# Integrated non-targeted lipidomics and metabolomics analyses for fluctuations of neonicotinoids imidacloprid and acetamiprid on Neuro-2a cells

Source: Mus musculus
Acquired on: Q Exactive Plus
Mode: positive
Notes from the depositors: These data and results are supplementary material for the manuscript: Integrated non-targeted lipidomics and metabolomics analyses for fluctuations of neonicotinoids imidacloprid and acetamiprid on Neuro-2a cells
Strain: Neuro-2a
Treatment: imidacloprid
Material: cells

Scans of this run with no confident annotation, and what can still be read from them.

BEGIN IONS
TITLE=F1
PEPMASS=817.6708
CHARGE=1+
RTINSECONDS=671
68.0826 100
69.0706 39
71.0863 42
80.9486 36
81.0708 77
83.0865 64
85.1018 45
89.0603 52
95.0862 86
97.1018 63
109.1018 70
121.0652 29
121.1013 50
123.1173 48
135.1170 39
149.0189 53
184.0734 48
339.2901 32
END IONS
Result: By mass alone: 135.1170 C10H15+, 121.1013 C9H13+, 121.0652 C8H9O+, 109.1018 C8H13+, 97.1018 C7H13+, 95.0862 C7H11+, 89.0603 C4H9O2+, 85.1018 C6H13+, 83.0865 C6H11+, 81.0708 C6H9+, 71.0863 C5H11+, 69.0706 C5H9+. No formula scored well. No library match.

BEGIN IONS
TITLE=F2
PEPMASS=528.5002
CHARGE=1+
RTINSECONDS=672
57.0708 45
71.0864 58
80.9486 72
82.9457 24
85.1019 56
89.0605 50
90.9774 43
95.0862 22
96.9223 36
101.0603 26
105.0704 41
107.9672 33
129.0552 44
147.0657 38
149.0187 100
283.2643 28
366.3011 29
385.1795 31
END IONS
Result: Tentative composition C32H66NO4+. This ion alone may not settle the call.
Peaks:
  283.2643 C18H35O2+
  147.0657 C6H11O4+
  129.0552 C6H9O3+
  105.0704 C8H9+
  101.0603 C5H9O2+
  95.0862 C7H11+
  85.1019 C6H13+
  71.0864 C5H11+
  57.0708 C4H9+

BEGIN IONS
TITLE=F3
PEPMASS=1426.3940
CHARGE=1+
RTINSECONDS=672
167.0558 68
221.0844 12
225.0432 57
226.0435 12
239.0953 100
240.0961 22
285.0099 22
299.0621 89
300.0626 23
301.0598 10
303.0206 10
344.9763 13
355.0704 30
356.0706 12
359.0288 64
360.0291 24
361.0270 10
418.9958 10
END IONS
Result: Likely siloxane background ion.

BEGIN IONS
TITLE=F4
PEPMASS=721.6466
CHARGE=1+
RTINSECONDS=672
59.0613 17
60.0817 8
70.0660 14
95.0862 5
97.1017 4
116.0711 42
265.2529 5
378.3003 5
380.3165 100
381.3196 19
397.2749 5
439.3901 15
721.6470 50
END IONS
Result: Tentative formulas, best first: C44H85N2O5+ (score 0.78, explains 83%). Assuming C44H85N2O5+: fragment formulas: 439.3901 C26H51N2O3+, 380.3165 C23H42NO3+, 378.3003 C23H40NO3+, 265.2529 C18H33O+, 116.0711 C5H10NO2+, 97.1017 C7H13+, 95.0862 C7H11+, 70.0660 C4H8N+, 60.0817 C3H10N+, 59.0613 C2H7N2+. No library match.

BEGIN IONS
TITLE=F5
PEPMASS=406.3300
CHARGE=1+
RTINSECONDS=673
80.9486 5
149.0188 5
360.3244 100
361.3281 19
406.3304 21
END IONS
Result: Likely formula C23H45NO3 ([M+Na]+, ion C23H45NNaO3+). This ion alone may not settle the call.
Peaks:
  406.3304 C23H45NNaO3+ (precursor)
  360.3244 C22H43NNaO+ (loss of CH2O2)

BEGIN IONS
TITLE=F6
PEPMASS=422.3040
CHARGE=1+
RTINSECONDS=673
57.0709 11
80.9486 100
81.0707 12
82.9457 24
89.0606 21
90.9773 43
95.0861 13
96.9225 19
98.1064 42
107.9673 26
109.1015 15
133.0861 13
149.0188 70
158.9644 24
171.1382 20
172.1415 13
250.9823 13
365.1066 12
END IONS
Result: By mass alone: 109.1015 C8H13+, 95.0861 C7H11+, 89.0606 C4H9O2+, 81.0707 C6H9+, 57.0709 C4H9+. No formula scored well. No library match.

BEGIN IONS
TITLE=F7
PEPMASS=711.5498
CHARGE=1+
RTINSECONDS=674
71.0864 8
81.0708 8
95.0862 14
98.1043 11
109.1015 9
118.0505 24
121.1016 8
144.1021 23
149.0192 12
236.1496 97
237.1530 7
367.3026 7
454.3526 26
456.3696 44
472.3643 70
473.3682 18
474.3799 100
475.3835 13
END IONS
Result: Composition C47H76KO2+; not identified further. This ion alone may not settle the call.

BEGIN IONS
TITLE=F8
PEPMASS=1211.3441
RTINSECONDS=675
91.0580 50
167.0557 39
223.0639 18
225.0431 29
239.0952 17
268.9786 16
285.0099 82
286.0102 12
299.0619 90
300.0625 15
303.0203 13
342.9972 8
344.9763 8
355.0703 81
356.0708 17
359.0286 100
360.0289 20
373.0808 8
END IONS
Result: Likely siloxane background ion.

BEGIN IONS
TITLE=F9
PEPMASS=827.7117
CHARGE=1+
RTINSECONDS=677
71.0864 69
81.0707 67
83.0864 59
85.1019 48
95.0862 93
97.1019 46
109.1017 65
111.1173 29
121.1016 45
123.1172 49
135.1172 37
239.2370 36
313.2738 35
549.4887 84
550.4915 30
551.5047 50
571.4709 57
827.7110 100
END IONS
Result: Likely formula C51H96O6 ([M+Na]+, ion C51H96NaO6+). Class: Glycerolipids. A better scan would help confirm this.
Peaks:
  827.7110 C51H96NaO6+ (precursor)
  571.4709 C35H64NaO4+
  313.2738 C19H37O3+
  239.2370 C16H31O+
  135.1172 C10H15+
  121.1016 C9H13+
  111.1173 C8H15+
  109.1017 C8H13+
  97.1019 C7H13+
  95.0862 C7H11+
  85.1019 C6H13+
  83.0864 C6H11+
  81.0707 C6H9+
  71.0864 C5H11+

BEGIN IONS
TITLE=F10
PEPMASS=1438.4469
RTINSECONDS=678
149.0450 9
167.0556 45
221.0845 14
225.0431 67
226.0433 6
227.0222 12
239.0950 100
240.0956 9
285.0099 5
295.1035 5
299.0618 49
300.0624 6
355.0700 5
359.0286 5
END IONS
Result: Likely siloxane background ion.

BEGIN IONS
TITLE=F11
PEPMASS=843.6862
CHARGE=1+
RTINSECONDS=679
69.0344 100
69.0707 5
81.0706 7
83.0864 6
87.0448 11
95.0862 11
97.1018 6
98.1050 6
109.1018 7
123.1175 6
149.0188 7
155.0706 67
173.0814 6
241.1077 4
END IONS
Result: Tentative composition C51H96KO6+.
Peaks:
  241.1077 C12H17O5+
  173.0814 C8H13O4+
  155.0706 C8H11O3+
  109.1018 C8H13+
  97.1018 C7H13+
  95.0862 C7H11+
  87.0448 C4H7O2+
  83.0864 C6H11+
  81.0706 C6H9+
  69.0707 C5H9+
  69.0344 C4H5O+

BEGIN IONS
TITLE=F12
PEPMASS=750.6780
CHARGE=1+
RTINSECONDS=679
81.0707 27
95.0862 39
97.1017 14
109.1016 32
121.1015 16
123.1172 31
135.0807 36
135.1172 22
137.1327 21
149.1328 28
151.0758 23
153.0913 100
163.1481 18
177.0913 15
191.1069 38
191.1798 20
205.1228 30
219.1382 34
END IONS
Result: Tentative formulas, best first: C50H88NO3+ (score 0.82, explains 100%). Assuming C50H88NO3+: fragment formulas: 219.1382 C14H19O2+, 205.1228 C13H17O2+, 191.1798 C14H23+, 191.1069 C12H15O2+, 177.0913 C11H13O2+, 163.1481 C12H19+, 153.0913 C9H13O2+, 151.0758 C9H11O2+, 149.1328 C11H17+, 137.1327 C10H17+, 135.1172 C10H15+, 135.0807 C9H11O+, 121.1015 C9H13+, 109.1016 C8H13+, 97.1017 C7H13+, 95.0862 C7H11+, 81.0707 C6H9+. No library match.

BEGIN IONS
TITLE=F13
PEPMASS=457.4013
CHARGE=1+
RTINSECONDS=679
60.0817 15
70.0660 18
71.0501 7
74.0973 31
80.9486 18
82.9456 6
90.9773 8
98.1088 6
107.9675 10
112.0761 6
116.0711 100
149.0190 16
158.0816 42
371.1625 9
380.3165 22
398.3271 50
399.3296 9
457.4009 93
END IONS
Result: By mass alone: 116.0711 C5H10NO2+, 112.0761 C6H10NO+, 74.0973 C4H12N+, 71.0501 C4H7O+, 70.0660 C4H8N+, 60.0817 C3H10N+. Tentative formulas, best first: C26H53N2O4+ (score 0.36, explains 63%). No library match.

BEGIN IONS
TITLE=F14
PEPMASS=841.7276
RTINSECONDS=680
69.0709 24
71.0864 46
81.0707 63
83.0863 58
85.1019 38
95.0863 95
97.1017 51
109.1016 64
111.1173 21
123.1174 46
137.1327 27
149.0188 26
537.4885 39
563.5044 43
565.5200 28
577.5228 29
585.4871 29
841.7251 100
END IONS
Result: Likely formula C52H98O6 ([M+Na]+, ion C52H98NaO6+). Class: Glycerolipids.
Peaks:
  841.7251 C52H98NaO6+ (precursor)
  585.4871 C36H66NaO4+
  577.5228 C37H69O4+
  137.1327 C10H17+
  111.1173 C8H15+
  109.1016 C8H13+
  97.1017 C7H13+
  95.0863 C7H11+
  85.1019 C6H13+
  83.0863 C6H11+
  81.0707 C6H9+
  71.0864 C5H11+
  69.0709 C5H9+

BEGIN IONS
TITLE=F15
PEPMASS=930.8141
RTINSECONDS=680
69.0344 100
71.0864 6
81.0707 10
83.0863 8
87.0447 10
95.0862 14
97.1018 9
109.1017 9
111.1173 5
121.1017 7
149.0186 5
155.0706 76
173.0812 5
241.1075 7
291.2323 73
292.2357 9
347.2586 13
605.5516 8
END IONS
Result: By mass alone: 121.1017 C9H13+, 111.1173 C8H15+, 109.1017 C8H13+, 97.1018 C7H13+, 95.0862 C7H11+, 87.0447 C4H7O2+, 83.0863 C6H11+, 81.0707 C6H9+, 71.0864 C5H11+, 69.0344 C4H5O+. No formula scored well. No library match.
